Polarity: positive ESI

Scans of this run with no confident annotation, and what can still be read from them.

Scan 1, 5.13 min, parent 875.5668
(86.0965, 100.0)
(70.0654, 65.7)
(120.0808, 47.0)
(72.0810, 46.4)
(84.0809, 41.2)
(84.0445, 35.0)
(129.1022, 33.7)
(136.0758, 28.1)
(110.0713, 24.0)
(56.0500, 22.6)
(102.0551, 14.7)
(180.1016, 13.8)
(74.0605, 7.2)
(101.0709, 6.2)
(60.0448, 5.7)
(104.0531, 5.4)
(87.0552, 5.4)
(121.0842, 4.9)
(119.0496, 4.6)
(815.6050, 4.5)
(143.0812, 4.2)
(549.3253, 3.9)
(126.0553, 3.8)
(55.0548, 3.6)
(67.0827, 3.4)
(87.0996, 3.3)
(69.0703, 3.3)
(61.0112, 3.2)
Small ions: 136.0758 C8H10NO+, 129.1022 C6H13N2O+, 120.0808 C8H10N+, 110.0713 C5H8N3+, 102.0551 C4H8NO2+, 101.0709 C4H9N2O+, 87.0552 C3H7N2O+, 86.0965 C5H12N+, 84.0809 C5H10N+, 84.0445 C4H6NO+, 74.0605 C3H8NO+, 72.0810 C4H10N+, 70.0654 C4H8N+, 60.0448 C2H6NO+, 56.0500 C3H6N+.

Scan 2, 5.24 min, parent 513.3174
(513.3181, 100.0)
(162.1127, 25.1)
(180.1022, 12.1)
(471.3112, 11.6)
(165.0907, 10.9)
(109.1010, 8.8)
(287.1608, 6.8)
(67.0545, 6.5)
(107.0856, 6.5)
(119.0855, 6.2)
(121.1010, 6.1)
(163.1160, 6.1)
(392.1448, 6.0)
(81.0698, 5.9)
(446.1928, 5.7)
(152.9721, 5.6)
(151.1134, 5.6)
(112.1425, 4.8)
Ion formula C29H46NaO6+; adduct and structure open. This scan alone may not settle the call.

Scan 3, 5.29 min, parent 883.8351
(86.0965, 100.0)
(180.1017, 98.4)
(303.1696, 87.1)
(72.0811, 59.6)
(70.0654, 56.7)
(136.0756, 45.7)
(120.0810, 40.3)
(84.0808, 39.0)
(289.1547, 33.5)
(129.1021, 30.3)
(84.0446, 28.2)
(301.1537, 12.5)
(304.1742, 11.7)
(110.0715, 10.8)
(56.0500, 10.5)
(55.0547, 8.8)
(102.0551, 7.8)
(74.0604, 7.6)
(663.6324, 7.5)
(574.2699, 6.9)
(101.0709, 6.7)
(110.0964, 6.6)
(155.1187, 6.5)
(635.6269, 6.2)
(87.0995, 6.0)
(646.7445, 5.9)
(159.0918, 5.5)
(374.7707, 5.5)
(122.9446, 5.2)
Small ions: 159.0918 C10H11N2+, 155.1187 C8H15N2O+, 120.0810 C8H10N+, 110.0964 C7H12N+, 110.0715 C5H8N3+, 102.0551 C4H8NO2+, 101.0709 C4H9N2O+, 86.0965 C5H12N+, 84.0808 C5H10N+, 84.0446 C4H6NO+, 74.0604 C3H8NO+, 72.0811 C4H10N+, 70.0654 C4H8N+, 56.0500 C3H6N+, 55.0547 C4H7+.

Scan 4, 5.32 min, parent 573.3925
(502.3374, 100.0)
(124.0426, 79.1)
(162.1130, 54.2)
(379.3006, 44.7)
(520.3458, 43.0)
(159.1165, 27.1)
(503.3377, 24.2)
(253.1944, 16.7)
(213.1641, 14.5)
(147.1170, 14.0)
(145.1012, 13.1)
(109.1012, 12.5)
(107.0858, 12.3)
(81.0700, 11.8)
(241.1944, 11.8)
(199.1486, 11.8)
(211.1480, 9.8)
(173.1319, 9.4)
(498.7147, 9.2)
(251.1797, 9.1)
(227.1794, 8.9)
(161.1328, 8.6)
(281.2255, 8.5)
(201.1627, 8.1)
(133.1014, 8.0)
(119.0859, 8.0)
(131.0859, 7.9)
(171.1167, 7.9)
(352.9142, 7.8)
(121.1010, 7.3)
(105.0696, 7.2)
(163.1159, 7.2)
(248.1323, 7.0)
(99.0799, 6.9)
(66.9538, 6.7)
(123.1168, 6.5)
Small ions: 173.1319 C13H17+, 171.1167 C13H15+, 162.1130 C7H16NO3+, 161.1328 C12H17+, 159.1165 C12H15+, 147.1170 C11H15+, 145.1012 C11H13+, 133.1014 C10H13+, 131.0859 C10H11+, 123.1168 C9H15+, 121.1010 C9H13+, 119.0859 C9H11+, 109.1012 C8H13+, 107.0858 C8H11+, 105.0696 C8H9+, 81.0700 C6H9+. Ranked ion formulas (unconfirmed): C30H57N2O6S+ (score 0.10, explains 92%).

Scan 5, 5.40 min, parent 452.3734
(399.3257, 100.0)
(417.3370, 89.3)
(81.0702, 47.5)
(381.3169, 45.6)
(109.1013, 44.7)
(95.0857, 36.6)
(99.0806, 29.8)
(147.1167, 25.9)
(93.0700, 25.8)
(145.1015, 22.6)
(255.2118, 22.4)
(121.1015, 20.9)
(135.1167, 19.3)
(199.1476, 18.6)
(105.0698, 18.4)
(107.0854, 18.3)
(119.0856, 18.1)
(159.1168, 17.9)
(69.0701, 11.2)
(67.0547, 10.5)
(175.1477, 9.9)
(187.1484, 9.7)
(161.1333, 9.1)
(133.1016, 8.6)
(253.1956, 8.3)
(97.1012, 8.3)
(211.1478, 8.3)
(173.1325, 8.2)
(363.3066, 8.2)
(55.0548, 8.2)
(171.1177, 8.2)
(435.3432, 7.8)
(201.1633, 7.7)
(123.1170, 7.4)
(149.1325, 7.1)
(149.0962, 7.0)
Likely formula C27H46O4 ([M+NH4]+, ion C27H50NO4+). Likely class: Steroids and steroid derivatives.
Annotated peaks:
417.3370: C27H45O3+ (H2O + NH3 lost)
399.3257: C27H43O2+ (2 H2O + NH3 lost)
381.3169: C27H41O+ (H9NO3 lost)
211.1478: C16H19+
201.1633: C15H21+
199.1476: C15H19+
187.1484: C14H19+
175.1477: C13H19+
173.1325: C13H17+
171.1177: C13H15+
161.1333: C12H17+
159.1168: C12H15+
149.1325: C11H17+
149.0962: C10H13O+
147.1167: C11H15+
145.1015: C11H13+
135.1167: C10H15+
133.1016: C10H13+
123.1170: C9H15+
121.1015: C9H13+
119.0856: C9H11+
109.1013: C8H13+
107.0854: C8H11+
105.0698: C8H9+
99.0806: C6H11O+
97.1012: C7H13+
95.0857: C7H11+
93.0700: C7H9+
81.0702: C6H9+
69.0701: C5H9+
67.0547: C5H7+
55.0548: C4H7+
Ranked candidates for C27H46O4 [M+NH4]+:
3alpha,7alpha,12alpha-trihydroxy-5beta-cholestan-26-al, CC(C=O)CCCC(C)C1CCC2C3C(O)CC4CC(O)CCC4(C)C3CC(O)C12C (0.12)
5-Cholestene-3beta,7alpha,12alpha,25-tetrol, CC(CCCC(C)(C)O)C1CCC2C3C(O)C=C4CC(O)CCC4(C)C3CC(O)C12C (0.04)
CC(CCC(O)C(C)(C)O)C1CCC2C3C(O)CC4CC(=O)CCC4(C)C3CCC12C (0.03)
something else (0.81)

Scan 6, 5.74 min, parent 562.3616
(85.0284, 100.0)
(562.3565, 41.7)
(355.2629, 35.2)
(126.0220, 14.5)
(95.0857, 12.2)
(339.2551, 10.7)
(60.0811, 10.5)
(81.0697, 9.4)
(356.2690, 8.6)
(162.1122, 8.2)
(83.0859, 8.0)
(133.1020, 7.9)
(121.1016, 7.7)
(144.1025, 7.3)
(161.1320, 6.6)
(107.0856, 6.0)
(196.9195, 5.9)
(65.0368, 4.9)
Small ions: 161.1320 C12H17+, 144.1025 C7H14NO2+, 133.1020 C10H13+, 121.1016 C9H13+, 107.0856 C8H11+, 95.0857 C7H11+, 85.0284 C4H5O2+, 83.0859 C6H11+, 81.0697 C6H9+, 60.0811 C3H10N+. Ranked ion formulas (unconfirmed): C27H53N3O7P+ (score 0.18, explains 92%).

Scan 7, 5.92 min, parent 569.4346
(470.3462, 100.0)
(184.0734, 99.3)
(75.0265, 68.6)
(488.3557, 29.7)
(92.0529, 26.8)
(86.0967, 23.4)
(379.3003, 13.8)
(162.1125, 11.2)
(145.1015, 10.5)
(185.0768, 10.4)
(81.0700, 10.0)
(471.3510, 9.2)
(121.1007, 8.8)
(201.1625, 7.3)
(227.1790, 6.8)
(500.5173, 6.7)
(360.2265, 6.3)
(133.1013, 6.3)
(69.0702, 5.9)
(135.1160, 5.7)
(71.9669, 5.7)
Small ions: 162.1125 C7H16NO3+, 145.1015 C11H13+, 133.1013 C10H13+, 121.1007 C9H13+, 86.0967 C5H12N+, 81.0700 C6H9+, 69.0702 C5H9+. Ranked ion formulas (unconfirmed): C32H61N2O4S+ (score 0.09, explains 84%).

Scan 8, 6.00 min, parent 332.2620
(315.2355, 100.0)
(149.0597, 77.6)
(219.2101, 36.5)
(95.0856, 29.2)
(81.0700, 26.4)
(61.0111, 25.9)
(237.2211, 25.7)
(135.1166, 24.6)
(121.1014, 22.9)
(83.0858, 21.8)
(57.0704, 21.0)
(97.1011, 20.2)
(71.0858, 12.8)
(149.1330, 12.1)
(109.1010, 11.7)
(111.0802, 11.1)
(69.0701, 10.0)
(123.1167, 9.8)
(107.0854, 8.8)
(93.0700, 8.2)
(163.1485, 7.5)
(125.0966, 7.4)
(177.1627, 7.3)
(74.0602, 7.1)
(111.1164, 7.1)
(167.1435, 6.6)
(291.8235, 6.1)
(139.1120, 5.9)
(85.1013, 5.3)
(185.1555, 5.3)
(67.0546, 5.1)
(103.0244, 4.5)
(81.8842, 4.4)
Precursor loses NH3 to 315.2355. Ranked ion formulas (unconfirmed): C18H38NO2S+ (score 0.74, explains 100%). The first would be C18H37NO2S as [M+H]+. Assuming C18H38NO2S+: fragments: 315.2355 C18H35O2S+, 237.2211 C16H29O+, 219.2101 C16H27+, 167.1435 C11H19O+, 163.1485 C12H19+, 149.1330 C11H17+, 139.1120 C9H15O+, 135.1166 C10H15+, 125.0966 C8H13O+, 123.1167 C9H15+, 121.1014 C9H13+, 111.1164 C8H15+, 111.0802 C7H11O+, 109.1010 C8H13+, 107.0854 C8H11+, 97.1011 C7H13+, 95.0856 C7H11+, 93.0700 C7H9+, 85.1013 C6H13+, 83.0858 C6H11+, 81.0700 C6H9+, 74.0602 C3H8NO+, 71.0858 C5H11+, 69.0701 C5H9+, 67.0546 C5H7+, 61.0111 C2H5S+, 57.0704 C4H9+.

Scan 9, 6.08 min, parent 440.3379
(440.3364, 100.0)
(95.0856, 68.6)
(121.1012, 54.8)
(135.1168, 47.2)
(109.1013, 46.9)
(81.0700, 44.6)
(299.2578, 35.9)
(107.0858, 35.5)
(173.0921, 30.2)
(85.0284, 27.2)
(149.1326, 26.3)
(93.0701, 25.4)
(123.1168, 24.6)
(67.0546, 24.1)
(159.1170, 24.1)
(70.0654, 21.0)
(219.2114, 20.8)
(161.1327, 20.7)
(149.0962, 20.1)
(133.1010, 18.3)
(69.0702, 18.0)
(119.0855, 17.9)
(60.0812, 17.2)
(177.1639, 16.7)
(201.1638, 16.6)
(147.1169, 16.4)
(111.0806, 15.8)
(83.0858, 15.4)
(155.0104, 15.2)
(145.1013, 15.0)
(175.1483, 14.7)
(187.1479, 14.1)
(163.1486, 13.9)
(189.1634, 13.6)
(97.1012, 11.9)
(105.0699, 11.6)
Best ion formula, uncertain: C25H46NO5+. This scan alone may not settle the call.
Annotated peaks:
440.3364: C25H46NO5+ (precursor)
299.2578: C18H35O3+
219.2114: C16H27+
201.1638: C15H21+
189.1634: C14H21+
187.1479: C14H19+
177.1639: C13H21+
175.1483: C13H19+
163.1486: C12H19+
161.1327: C12H17+
159.1170: C12H15+
149.1326: C11H17+
149.0962: C10H13O+
147.1169: C11H15+
145.1013: C11H13+
135.1168: C10H15+
133.1010: C10H13+
123.1168: C9H15+
121.1012: C9H13+
119.0855: C9H11+
111.0806: C7H11O+
109.1013: C8H13+
107.0858: C8H11+
105.0699: C8H9+
97.1012: C7H13+
95.0856: C7H11+
93.0701: C7H9+
85.0284: C4H5O2+
83.0858: C6H11+
81.0700: C6H9+
69.0702: C5H9+
67.0546: C5H7+

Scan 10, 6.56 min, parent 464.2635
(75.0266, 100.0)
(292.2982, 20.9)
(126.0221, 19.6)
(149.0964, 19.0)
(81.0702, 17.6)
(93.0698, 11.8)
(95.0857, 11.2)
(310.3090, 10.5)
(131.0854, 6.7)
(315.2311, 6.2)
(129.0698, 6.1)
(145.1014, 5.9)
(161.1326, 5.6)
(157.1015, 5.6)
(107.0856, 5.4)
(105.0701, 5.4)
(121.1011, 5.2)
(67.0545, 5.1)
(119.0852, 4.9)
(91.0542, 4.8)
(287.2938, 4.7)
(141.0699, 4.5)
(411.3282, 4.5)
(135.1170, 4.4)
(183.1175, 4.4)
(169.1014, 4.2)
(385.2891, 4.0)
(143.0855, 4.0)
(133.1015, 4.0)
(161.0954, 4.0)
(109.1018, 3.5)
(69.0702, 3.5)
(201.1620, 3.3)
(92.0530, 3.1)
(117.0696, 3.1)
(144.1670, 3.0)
Small ions: 161.1326 C12H17+, 157.1015 C12H13+, 149.0964 C10H13O+, 145.1014 C11H13+, 131.0854 C10H11+, 129.0698 C10H9+, 121.1011 C9H13+, 107.0856 C8H11+, 105.0701 C8H9+, 95.0857 C7H11+, 93.0698 C7H9+, 81.0702 C6H9+, 67.0545 C5H7+.

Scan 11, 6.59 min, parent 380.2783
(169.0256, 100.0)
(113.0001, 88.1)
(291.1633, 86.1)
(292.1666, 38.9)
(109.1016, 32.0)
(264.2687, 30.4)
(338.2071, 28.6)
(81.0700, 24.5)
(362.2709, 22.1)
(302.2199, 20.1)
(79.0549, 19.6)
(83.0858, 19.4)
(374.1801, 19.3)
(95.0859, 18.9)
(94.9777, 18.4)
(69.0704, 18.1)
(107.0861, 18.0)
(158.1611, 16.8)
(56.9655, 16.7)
Ion formula C22H38NO4+; adduct and structure open. This scan alone may not settle the call.

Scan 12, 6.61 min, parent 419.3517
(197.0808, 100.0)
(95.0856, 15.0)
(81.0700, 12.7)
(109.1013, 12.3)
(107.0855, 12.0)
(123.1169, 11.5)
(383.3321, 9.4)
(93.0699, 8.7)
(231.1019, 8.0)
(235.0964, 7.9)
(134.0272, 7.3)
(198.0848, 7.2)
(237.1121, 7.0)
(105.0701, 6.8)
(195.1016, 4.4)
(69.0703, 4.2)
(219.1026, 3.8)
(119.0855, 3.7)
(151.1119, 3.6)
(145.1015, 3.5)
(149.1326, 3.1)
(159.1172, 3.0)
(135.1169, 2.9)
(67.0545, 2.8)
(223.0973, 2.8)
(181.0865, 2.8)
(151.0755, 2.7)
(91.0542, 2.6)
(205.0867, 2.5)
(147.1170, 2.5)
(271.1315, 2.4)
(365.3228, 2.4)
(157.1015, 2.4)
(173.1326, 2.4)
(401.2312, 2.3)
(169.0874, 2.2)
Best ion formula, uncertain: C27H47O3+. Some main peaks are unassigned, so the spectrum may be mixed.

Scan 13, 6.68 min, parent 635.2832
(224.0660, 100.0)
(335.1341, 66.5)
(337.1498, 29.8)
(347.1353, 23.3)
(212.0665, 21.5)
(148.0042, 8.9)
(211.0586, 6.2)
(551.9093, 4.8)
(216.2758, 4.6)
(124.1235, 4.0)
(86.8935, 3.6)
Ranked ion formulas (unconfirmed): C34H44NaO10+ (score 0.25, explains 76%).

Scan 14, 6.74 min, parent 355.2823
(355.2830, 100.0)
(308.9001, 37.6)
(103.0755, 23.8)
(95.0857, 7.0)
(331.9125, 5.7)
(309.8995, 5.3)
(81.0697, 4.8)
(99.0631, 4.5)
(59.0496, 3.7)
Small ions: 103.0755 C5H11O2+, 95.0857 C7H11+, 81.0697 C6H9+, 59.0496 C3H7O+.

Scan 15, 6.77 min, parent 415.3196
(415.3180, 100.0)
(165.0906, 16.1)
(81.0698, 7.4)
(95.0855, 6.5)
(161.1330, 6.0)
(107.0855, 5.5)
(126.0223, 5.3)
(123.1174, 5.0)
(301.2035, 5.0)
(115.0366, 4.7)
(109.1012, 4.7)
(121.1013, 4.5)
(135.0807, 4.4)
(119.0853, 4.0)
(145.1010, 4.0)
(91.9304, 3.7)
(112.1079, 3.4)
Ranked ion formulas (unconfirmed): C27H43O3+ (score 0.72, explains 72%). Assuming C27H43O3+: fragments: 165.0906 C10H13O2+, 161.1330 C12H17+, 145.1010 C11H13+, 135.0807 C9H11O+, 123.1174 C9H15+, 121.1013 C9H13+, 119.0853 C9H11+, 109.1012 C8H13+, 107.0855 C8H11+, 95.0855 C7H11+, 81.0698 C6H9+.

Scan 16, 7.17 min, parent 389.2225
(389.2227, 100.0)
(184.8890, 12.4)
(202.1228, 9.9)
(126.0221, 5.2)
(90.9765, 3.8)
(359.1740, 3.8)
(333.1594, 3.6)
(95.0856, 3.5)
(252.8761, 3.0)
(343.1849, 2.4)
Precursor loses C4H8 to 333.1594. Small ions: 95.0856 C7H11+.
